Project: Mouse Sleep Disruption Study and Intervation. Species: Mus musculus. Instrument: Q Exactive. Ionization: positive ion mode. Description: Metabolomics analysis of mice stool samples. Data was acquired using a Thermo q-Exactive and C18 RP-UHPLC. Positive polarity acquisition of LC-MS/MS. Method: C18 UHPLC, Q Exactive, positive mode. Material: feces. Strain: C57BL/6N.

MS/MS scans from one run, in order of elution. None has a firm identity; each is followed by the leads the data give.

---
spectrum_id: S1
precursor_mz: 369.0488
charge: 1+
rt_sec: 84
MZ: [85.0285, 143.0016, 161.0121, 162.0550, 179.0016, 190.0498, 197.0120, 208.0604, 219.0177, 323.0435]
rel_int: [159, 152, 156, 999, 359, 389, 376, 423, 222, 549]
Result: Losses from the precursor: CH2O2 to 323.0435. Small ions: 85.0285 C4H5O2+. No confident formula. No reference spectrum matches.

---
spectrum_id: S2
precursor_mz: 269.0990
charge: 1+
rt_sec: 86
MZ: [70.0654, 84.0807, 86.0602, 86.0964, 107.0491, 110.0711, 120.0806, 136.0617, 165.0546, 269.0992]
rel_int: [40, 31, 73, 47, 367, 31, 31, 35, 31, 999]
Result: Small ions: 120.0806 C8H10N+, 110.0711 C5H8N3+, 86.0964 C5H12N+, 86.0602 C4H8NO+, 84.0807 C5H10N+. Formula candidates: C9H13N6O4+ 0.38. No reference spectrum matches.

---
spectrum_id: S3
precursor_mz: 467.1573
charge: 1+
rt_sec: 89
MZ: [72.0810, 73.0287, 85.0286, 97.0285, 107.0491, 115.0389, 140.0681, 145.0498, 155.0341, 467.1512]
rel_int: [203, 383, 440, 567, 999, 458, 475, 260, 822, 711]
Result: Small ions: 115.0389 C5H7O3+, 97.0285 C5H5O2+, 85.0286 C4H5O2+, 73.0287 C3H5O2+, 72.0810 C4H10N+. No confident formula. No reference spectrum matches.
